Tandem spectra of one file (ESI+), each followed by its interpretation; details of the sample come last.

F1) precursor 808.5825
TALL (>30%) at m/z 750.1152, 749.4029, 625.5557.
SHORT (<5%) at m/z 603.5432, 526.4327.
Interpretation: Ion formula C44H84NNaO8P+; adduct and structure open. A better scan would help confirm this. Much of the strong signal is not assigned to this ion. Eluted at 20.7 min.

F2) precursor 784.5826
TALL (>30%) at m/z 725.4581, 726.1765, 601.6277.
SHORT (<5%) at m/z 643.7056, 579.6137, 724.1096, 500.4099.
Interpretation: Ion formula probably C42H84NNaO8P+. Much of the strong signal is not assigned to this ion. Eluted at 22.1 min.

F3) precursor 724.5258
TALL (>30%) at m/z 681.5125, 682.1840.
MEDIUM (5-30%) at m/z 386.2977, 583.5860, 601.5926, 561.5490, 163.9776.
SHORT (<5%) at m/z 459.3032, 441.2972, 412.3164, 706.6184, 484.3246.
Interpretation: Ion formula C39H76NNaO7P+; adduct and structure open. A better scan would help confirm this. Eluted at 21.8 min.

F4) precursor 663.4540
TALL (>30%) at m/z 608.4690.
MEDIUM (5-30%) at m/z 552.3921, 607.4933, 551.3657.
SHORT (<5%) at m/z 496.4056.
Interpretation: Ion formula C42H64O4P+; adduct and structure open. A better scan would help confirm this. Much of the strong signal is not assigned to this ion. Eluted at 21.4 min.

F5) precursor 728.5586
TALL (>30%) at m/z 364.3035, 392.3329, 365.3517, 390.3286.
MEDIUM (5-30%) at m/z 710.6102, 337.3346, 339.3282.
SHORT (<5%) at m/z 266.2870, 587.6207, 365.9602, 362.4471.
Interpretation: Ion formula probably C41H79NO7P+. A better scan would help confirm this. Eluted at 22.3 min.

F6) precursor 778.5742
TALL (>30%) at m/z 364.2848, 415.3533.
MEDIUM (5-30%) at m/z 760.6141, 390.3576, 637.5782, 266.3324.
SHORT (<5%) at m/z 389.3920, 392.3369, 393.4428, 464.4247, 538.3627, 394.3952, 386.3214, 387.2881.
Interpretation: Ion formula probably C45H81NO7P+. Eluted at 21.8 min.
Fragment ions: 364.2848 C22H38NO3+; 390.3576 C22H48NO4+

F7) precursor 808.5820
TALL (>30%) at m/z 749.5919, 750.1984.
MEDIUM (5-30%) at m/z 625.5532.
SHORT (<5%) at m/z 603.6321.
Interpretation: Ion formula probably C44H84NNaO8P+. A better scan would help confirm this. Eluted at 20.9 min.

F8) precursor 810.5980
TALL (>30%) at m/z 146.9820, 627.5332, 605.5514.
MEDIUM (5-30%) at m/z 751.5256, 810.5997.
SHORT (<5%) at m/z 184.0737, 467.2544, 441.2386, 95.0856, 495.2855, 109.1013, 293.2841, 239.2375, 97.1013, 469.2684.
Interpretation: Ion formula C44H86NNaO8P+; adduct and structure open. A better scan would help confirm this. Eluted at 22.1 min.
Fragment ions: 146.9820 C2H5NaO4P+; 605.5514 C39H73O4+; 751.5256 C41H77NaO8P+ loss of C3H9N; 810.5997 precursor

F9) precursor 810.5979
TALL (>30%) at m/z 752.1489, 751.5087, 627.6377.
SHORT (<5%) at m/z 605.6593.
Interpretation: Ion formula probably C44H86NNaO8P+. A better scan would help confirm this. Eluted at 22.3 min.

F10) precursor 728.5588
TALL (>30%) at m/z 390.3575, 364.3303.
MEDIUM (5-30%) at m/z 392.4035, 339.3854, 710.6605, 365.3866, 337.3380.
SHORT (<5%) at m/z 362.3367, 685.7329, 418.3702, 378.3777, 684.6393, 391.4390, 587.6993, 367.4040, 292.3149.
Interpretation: A weak lead: PE 36:1, C41H80NO8P, [M+H-H2O]+. A better scan would help confirm this. Eluted at 22.2 min.
Fragment ions: 390.3575 C22H48NO4+

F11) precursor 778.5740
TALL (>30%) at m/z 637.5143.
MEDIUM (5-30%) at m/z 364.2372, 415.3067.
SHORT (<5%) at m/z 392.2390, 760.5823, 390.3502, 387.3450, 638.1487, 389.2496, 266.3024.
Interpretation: Ion formula probably C45H81NO7P+. A better scan would help confirm this. Eluted at 21.9 min.

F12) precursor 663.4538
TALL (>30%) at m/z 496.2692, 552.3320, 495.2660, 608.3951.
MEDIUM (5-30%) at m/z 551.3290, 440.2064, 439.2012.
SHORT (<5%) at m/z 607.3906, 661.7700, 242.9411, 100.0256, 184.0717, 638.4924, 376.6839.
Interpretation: [M+H]+ of C42H63O4P, probably Tris(2,4-di-tert-butylphenyl)phosphate, CC(C)(C)c1ccc(OP(=O)(Oc2ccc(C(C)(C)C)cc2C(C)(C)C)Oc2ccc(C(C)(C)C)cc2C(C)(C)C)c(C(C)(C)C)c1. Eluted at 21.3 min.

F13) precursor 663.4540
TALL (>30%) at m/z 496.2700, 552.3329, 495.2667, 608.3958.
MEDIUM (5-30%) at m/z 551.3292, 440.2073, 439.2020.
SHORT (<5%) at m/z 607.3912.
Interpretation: [M+H]+ of C42H63O4P, probably Tris(2,4-di-tert-butylphenyl)phosphate, CC(C)(C)c1ccc(OP(=O)(Oc2ccc(C(C)(C)C)cc2C(C)(C)C)Oc2ccc(C(C)(C)C)cc2C(C)(C)C)c(C(C)(C)C)c1. Eluted at 21.4 min.

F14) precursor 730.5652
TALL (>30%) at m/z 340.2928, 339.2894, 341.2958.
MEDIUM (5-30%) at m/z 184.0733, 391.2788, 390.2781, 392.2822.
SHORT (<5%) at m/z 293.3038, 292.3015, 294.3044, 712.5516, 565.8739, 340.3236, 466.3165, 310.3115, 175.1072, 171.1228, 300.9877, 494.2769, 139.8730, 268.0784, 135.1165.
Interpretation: Ion formula probably C41H79NO7P+. The selected precursor is its M+2 isotope peak. Eluted at 22.0 min.

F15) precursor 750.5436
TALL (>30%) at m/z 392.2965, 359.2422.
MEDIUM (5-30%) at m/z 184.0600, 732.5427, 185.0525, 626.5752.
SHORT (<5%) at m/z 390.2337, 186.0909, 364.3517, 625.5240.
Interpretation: Ion formula probably C43H77NO7P+. A better scan would help confirm this. Eluted at 20.9 min.

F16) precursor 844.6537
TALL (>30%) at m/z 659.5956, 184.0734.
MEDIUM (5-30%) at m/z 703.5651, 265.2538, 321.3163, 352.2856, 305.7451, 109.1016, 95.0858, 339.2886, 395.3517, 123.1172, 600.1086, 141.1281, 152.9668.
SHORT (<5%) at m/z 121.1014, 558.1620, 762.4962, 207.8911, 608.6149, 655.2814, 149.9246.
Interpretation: Fragments with one fitting formula: 141.1281 C9H17O+, 123.1172 C9H15+, 109.1016 C8H13+, 95.0858 C7H11+. Eluted at 21.1 min.

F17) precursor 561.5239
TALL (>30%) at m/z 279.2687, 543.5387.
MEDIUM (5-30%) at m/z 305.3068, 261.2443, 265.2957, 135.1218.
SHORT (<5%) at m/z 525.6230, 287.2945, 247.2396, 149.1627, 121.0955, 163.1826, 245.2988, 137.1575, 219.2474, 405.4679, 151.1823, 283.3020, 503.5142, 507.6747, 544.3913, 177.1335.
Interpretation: C37H69O3+; most likely C37H68O3 as [M+H]+. No structure assigned. A better scan would help confirm this. Eluted at 21.9 min.
Fragment ions: 279.2687 C19H35O+; 287.2945 C18H39O2+

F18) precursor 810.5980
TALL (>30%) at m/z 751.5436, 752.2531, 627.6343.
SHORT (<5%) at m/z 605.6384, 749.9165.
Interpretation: Ion formula C44H86NNaO8P+; adduct and structure open. A better scan would help confirm this. Eluted at 22.1 min.

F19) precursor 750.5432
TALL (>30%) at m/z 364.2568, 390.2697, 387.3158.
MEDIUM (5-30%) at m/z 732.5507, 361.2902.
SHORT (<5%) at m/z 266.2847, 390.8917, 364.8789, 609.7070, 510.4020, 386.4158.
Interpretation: Ion formula probably C43H77NO7P+. A better scan would help confirm this. Eluted at 20.5 min.

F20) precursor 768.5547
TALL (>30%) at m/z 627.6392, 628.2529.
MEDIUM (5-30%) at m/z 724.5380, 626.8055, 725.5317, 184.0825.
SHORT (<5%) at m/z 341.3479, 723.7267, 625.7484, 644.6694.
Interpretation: Ion formula probably C43H79NO8P+. A better scan would help confirm this. Much of the strong signal is not assigned to this ion. Eluted at 21.1 min.

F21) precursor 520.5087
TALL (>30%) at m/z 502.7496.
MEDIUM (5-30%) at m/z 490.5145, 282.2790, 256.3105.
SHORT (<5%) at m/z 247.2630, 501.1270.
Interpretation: Ion formula C34H66NO2+; adduct and structure open. A better scan would help confirm this. Much of the strong signal is not assigned to this ion. Eluted at 20.9 min.

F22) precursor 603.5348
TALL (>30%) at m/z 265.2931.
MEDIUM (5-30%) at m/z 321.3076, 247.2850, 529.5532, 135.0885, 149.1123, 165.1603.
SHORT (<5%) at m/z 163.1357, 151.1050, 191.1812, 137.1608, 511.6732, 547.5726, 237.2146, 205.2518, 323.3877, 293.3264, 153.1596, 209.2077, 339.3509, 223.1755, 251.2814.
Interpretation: Ion formula probably C39H71O4+. Much of the strong signal is not assigned to this ion. Eluted at 21.1 min.

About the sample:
Organism: Homo sapiens
Mass spectrometer: LTQ Orbitrap Velos
Preparation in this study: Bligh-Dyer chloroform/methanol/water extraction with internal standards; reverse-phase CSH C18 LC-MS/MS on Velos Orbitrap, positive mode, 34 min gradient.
Strain: HEK293T
Time: 48 h
Material: cells
Data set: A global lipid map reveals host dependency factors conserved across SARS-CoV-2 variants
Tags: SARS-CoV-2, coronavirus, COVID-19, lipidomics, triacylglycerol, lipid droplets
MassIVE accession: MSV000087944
